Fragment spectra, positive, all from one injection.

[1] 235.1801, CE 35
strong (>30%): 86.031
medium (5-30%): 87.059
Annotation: Ion formula probably C14H23N2O+. Some main peaks are unassigned, so the spectrum may be mixed. RT = 15.3 min

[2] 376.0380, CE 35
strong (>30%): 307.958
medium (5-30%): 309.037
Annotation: Reads as inorganic or metal-containing ion. A better scan would help confirm this. Confidence 0.78. RT = 15.2 min

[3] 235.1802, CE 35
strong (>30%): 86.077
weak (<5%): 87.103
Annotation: Ion formula probably C14H23N2O+. Some main peaks are unassigned, so the spectrum may be mixed. RT = 15.5 min

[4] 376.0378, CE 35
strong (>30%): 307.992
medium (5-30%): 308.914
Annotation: Reads as inorganic or metal-containing ion. A better scan would help confirm this. Confidence 0.78. RT = 15.2 min

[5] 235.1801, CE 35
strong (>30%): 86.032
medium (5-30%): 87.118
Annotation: Ion formula probably C14H23N2O+. Some main peaks are unassigned, so the spectrum may be mixed. RT = 16.1 min

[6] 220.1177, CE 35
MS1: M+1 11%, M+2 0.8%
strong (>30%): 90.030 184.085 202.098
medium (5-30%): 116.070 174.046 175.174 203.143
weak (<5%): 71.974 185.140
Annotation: Ion formula probably C9H18NO5+. A better scan would help confirm this. Some main peaks are unassigned, so the spectrum may be mixed. RT = 15.3 min

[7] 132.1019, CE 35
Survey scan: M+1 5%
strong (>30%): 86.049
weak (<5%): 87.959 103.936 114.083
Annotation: Ion formula probably C6H14NO2+. Some main peaks are unassigned, so the spectrum may be mixed. RT = 16.1 min

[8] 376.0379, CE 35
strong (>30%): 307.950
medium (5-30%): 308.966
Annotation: Ion formula probably C15H17Cl3N3O2+. Some main peaks are unassigned, so the spectrum may be mixed. RT = 15.5 min

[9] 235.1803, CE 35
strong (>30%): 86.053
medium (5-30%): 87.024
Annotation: Ion formula probably C14H23N2O+. Some main peaks are unassigned, so the spectrum may be mixed. RT = 15.7 min

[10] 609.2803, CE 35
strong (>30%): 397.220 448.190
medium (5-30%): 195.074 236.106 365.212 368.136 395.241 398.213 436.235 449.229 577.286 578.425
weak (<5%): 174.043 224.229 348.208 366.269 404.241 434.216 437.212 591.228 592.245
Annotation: Ion formula probably C33H41N2O9+. Confidence 0.85. RT = 15.6 min.
Peak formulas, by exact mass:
448.190 C30H26NO3+
436.235 C23H34NO7+
398.213 C27H28NO2+
368.136 C17H22NO8+
365.212 C24H29O3+
236.106 C16H14NO+

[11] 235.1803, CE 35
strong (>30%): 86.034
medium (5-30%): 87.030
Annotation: Ion formula probably C14H23N2O+. Some main peaks are unassigned, so the spectrum may be mixed. RT = 15.7 min

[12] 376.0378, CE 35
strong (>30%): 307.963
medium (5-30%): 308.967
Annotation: Reads as inorganic or metal-containing ion. A better scan would help confirm this. Confidence 0.78. RT = 15.3 min

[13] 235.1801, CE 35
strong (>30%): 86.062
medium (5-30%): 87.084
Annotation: Ion formula probably C14H23N2O+. Some main peaks are unassigned, so the spectrum may be mixed. RT = 16.0 min

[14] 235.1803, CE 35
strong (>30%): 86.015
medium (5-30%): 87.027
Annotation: Ion formula probably C14H23N2O+. Confidence 0.67. RT = 15.5 min

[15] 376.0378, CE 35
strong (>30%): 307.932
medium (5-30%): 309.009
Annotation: Reads as inorganic or metal-containing ion. A better scan would help confirm this. Confidence 0.78. RT = 15.3 min

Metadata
Organism listed for the study: Cucurbita maxima
Acquired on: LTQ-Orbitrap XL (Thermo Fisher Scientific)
Run details: treatment: boiled; organism: Cucurbita maxima; tissue: fruit; isolate: KDRI2022_SE67_CM0001
Project: LC-MS analysis of boiled squash
Accession: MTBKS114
